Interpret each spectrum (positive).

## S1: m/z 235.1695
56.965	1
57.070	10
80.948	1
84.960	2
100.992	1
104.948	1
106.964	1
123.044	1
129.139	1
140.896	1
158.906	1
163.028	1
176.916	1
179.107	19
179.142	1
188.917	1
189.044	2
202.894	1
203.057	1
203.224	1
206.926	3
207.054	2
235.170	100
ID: C15H23O2+; most likely C15H22O2 as [M+H]+. No structure assigned. A better scan would help confirm this. Retention time: 842 s. Collision energy 32.
Fragment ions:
235.170 = C15H23O2+ precursor
179.107 = C11H15O2+ (C4H8 lost)
123.044 = C7H7O2+
57.070 = C4H9+

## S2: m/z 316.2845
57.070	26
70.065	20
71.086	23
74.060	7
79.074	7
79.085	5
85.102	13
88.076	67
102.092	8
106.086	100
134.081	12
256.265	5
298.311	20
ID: C18H38NO3+; most likely C18H37NO3 as [M+H]+. No structure assigned. The spectrum may be mixed. Retention time: 842 s. Collision energy 32.
Ranked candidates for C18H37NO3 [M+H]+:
N,N-bis(2-hydroxyethyl)tetradecanamide, CCCCCCCCCCCCCC(=O)N(CCO)CCO, p=0.25
none of these, p=0.75
Fragment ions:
134.081 = C5H12NO3+
106.086 = C4H12NO2+
102.092 = C5H12NO+
88.076 = C4H10NO+
85.102 = C6H13+
74.060 = C3H8NO+
71.086 = C5H11+
70.065 = C4H8N+
57.070 = C4H9+

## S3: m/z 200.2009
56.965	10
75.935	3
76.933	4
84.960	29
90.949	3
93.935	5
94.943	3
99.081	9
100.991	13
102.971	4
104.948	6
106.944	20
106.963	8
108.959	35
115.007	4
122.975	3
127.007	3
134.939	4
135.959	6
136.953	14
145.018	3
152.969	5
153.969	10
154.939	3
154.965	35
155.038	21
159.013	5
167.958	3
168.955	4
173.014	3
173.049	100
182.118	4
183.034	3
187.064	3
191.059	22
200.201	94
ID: Tentative composition C12H26NO+. Some main peaks are unassigned, so the spectrum may be mixed. Retention time: 842 s. Collision energy 32.

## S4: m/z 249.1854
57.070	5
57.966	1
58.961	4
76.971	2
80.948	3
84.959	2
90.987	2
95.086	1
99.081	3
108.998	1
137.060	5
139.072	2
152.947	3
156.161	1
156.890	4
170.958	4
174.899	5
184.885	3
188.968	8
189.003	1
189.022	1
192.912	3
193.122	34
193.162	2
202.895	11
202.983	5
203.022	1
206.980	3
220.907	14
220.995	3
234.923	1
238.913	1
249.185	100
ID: [M+H]+ of C16H24O2, probably 3',5'-Bis(tert-butyl)-4'-hydroxyacetophenone, CC(=O)c1cc(C(C)(C)C)c(O)c(C(C)(C)C)c1. The spectrum may be mixed. Retention time: 842 s. Collision energy 32.

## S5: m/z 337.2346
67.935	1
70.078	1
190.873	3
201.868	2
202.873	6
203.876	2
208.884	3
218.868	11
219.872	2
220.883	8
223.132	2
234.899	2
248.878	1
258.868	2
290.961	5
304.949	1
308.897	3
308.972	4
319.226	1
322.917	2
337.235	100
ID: Tentative composition C18H34NaO4+. Another ion of the same compound would help confirm this. The spectrum may be mixed. Retention time: 842 s. Collision energy 32.

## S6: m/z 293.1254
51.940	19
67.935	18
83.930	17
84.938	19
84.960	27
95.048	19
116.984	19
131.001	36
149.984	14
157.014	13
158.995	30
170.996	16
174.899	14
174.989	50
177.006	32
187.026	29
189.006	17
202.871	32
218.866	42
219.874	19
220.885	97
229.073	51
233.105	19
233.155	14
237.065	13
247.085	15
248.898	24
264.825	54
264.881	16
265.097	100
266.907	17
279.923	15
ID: Losses from the precursor: C2H6O to 247.085, C2H4O2 to 233.105. No confident formula. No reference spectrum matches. Retention time: 842 s. Collision energy 32.

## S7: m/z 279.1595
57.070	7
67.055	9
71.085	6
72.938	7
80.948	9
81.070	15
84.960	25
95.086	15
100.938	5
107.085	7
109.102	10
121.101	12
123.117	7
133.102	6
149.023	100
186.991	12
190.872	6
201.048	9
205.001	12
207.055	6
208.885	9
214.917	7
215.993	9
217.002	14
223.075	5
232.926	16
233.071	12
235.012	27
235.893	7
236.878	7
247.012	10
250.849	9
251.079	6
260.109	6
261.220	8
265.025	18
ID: [M+H]+ of C16H22O4; a weak lead is Dibutyl phthalate, CCCCOC(=O)c1ccccc1C(=O)OCCCC or something close to it. The spectrum may be mixed. Retention time: 842 s. Collision energy 32.

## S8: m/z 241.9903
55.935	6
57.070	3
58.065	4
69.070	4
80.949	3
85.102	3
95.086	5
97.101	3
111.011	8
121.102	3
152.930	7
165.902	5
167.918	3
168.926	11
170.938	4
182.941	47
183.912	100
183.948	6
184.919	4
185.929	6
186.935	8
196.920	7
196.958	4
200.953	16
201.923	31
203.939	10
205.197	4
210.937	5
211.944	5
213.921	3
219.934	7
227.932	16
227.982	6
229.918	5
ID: Likely inorganic or metal-containing ion. Retention time: 843 s. Collision energy 32.

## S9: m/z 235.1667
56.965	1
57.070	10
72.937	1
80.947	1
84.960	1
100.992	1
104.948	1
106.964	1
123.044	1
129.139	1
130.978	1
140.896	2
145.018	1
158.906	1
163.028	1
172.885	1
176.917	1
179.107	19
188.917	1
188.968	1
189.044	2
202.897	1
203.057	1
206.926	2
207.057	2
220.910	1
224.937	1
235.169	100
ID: C15H23O2+; most likely C15H22O2 as [M+H]+. No structure assigned. Retention time: 843 s. Collision energy 32.
Fragment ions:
235.169 = C15H23O2+ precursor
179.107 = C11H15O2+ (C4H8 lost)
123.044 = C7H7O2+
57.070 = C4H9+

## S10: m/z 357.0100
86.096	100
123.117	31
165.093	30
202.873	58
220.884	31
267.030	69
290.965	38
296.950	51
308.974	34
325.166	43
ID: Likely inorganic or metal-containing ion. Retention time: 843 s. Collision energy 32.

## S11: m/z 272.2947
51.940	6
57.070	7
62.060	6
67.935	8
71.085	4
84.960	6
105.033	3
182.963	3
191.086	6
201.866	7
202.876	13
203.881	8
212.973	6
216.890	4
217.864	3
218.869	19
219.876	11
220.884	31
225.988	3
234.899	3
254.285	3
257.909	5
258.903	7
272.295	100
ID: Tentative composition C17H38NO+. The call may need more than this one scan. The spectrum may be mixed. Retention time: 843 s. Collision energy 32.

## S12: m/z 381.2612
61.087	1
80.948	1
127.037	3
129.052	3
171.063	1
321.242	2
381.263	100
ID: C20H38NaO5+; most likely C20H38O5 as [M+Na]+. No structure assigned. Retention time: 843 s. Collision energy 32.
Fragment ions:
381.263 = C20H38NaO5+ precursor
321.242 = C20H33O3+ (H5NaO2 lost)
171.063 = C6H12NaO4+
129.052 = C4H10NaO3+
127.037 = C4H8NaO3+

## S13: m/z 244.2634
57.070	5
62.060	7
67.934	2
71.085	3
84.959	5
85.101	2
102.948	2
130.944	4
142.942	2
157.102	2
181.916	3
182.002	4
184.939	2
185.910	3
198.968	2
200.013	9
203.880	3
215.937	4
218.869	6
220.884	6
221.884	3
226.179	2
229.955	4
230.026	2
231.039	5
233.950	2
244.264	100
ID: C15H34NO+; most likely C15H33NO as [M+H]+. No structure assigned. The spectrum may be mixed. Retention time: 843 s. Collision energy 32.

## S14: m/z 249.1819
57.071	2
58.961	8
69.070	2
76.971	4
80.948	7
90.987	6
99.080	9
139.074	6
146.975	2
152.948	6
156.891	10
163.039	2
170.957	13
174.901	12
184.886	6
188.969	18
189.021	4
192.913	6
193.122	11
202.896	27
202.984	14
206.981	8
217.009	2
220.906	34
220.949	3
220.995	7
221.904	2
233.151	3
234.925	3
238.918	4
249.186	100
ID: Likely inorganic or metal-containing ion. The spectrum may be mixed. Retention time: 844 s. Collision energy 32.

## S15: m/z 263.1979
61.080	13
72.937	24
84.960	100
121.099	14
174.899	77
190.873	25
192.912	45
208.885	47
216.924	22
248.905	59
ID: Likely inorganic or metal-containing ion. The spectrum may be mixed. Retention time: 844 s. Collision energy 32.

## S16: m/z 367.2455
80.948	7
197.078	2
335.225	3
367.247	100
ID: Tentative composition C19H36NaO5+. Another ion of the same compound would help confirm this. Retention time: 844 s. Collision energy 32.

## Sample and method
Organism: Homo sapiens
Mass spectrometer: Thermo Q Exactive HF-X Orbitrap
Preparation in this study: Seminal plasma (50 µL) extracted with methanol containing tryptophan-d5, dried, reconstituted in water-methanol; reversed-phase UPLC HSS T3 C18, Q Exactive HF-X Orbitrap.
Clinical group: normal semen quality
Birth outcome: Live birth
Material: seminal plasma
Sample metadata: chromatography: Reversed phase; Acquity UPLC HSS T3 C18 (100 x 2.1mm, 1.8um); seminal quality: NSQ
Project: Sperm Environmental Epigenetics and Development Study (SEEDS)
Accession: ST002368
